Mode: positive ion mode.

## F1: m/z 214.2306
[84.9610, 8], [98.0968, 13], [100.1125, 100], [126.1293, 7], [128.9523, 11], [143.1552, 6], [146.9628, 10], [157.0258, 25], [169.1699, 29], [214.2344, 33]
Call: Low-mass fragments fit 143.1552 C8H19N2+. Retention 0.6 min.

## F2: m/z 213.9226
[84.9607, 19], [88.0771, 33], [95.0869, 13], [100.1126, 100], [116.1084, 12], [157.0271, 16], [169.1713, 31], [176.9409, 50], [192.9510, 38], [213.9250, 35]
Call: Likely inorganic or metal-containing ion. A better scan would help confirm this. Retention 0.8 min.

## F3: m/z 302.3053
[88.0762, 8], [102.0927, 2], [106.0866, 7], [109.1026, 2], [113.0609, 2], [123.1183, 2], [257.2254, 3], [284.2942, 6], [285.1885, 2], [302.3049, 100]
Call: Composition C18H40NO2+; not identified further. Retention 5.0 min.

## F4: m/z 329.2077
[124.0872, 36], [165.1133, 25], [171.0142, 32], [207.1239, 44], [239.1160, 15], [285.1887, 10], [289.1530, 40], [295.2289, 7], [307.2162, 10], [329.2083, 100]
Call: Low-mass fragments fit 124.0872 C6H10N3+. Retention 5.2 min.

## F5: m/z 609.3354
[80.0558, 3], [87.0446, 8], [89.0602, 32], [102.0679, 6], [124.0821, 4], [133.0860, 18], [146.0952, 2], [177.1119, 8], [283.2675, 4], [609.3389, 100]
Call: Low-mass fragments fit 133.0860 C6H13O3+, 89.0602 C4H9O2+, 87.0446 C4H7O2+. Often a marker: 133.0860 (polyethylene glycol unit), 89.0602 (polyethylene glycol unit); isomers are possible. Retention 5.5 min.

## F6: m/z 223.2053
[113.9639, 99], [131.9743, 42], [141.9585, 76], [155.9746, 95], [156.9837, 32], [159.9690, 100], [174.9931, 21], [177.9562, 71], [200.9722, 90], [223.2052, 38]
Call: Likely formula C15H26O ([M+H]+, ion C15H27O+). Much of the strong signal is not assigned to this ion. Retention 5.6 min.

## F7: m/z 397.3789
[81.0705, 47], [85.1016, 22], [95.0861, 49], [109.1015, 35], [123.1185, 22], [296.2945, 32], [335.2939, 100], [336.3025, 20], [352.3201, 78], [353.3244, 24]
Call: Low-mass fragments fit 109.1015 C8H13+, 95.0861 C7H11+, 85.1016 C6H13+, 81.0705 C6H9+. Retention 5.6 min.

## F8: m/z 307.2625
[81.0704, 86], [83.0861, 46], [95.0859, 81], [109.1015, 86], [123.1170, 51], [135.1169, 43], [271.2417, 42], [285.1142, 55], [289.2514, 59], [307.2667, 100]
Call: Ranked ion formulas (unconfirmed): C20H35O2+, score 0.90. If C20H35O2+: fragment formulas: 135.1169 C10H15+, 123.1170 C9H15+, 109.1015 C8H13+, 95.0859 C7H11+, 83.0861 C6H11+, 81.0704 C6H9+. Mass differences fit 2 H2O to 271.2417. Retention 5.6 min.

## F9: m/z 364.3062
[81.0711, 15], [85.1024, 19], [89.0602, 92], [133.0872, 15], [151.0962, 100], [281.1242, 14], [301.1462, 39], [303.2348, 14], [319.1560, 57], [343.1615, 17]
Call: Tentative composition C19H42NO5+. Retention 5.8 min.
Ranked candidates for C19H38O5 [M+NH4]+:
  2-[2-(2-hydroxyethoxy)ethoxy]ethyl tridecanoate, CCCCCCCCCCCCC(=O)OCCOCCOCCO, p=0.21
  something else, p=0.79
Fragment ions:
  81.0711 C6H9+
  85.1024 C6H13+
  151.0962 C6H15O4+

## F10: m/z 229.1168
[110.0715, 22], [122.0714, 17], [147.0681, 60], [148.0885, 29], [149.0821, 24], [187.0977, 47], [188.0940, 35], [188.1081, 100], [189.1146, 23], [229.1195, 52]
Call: Low-mass fragments fit 122.0714 C6H8N3+, 110.0715 C5H8N3+. Often a marker: 110.0715 (histidine immonium); isomers are possible. Retention 6.0 min.

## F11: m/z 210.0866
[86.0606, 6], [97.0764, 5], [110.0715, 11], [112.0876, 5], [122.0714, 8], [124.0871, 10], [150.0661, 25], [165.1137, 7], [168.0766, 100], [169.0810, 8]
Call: Tentative composition C9H12N3O3+. Retention 6.0 min.
Fragment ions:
  86.0606 C4H8NO+
  97.0764 C5H9N2+
  110.0715 C5H8N3+
  112.0876 C5H10N3+ loss of C4H2O3
  122.0714 C6H8N3+ loss of C3H4O3
  124.0871 C6H10N3+ loss of C3H2O3
  150.0661 C7H8N3O+ loss of C2H4O2
  168.0766 C7H10N3O2+ loss of C2H2O

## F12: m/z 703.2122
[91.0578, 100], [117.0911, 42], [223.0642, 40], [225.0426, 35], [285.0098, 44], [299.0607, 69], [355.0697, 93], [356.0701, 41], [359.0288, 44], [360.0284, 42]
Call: Likely siloxane background ion. Retention 6.2 min.

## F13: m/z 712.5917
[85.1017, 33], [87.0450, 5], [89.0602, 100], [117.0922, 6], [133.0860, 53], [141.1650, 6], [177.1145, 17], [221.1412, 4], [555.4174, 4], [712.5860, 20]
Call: Tentative composition C38H82NO10+. Retention 6.4 min.
Ranked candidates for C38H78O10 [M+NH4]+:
  CCCCCCCCCCOCCOCCOCCOCCOCCOCCOCCOCCOCCOCCCCCCCCCC, p=0.20
  CCCCCCCCCCCCCCCCCCCCOCCOCCOCCOCCOCCOCCOCCOCCOCCO (in silico), p=0.06
  something else, p=0.74
Fragment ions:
  85.1017 C6H13+
  87.0450 C4H7O2+
  117.0922 C6H13O2+
  141.1650 C10H21+

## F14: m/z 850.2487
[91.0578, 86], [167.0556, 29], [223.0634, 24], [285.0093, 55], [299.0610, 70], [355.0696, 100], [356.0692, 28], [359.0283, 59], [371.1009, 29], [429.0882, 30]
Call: Likely siloxane background ion. Retention 6.8 min.

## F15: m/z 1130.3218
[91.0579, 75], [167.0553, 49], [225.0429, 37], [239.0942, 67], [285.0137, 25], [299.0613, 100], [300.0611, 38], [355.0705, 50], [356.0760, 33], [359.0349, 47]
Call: Likely siloxane background ion. Retention 7.0 min.

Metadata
Acquired on: Q Exactive
Run type: blank
Dataset: MS Human Habitat Group 4
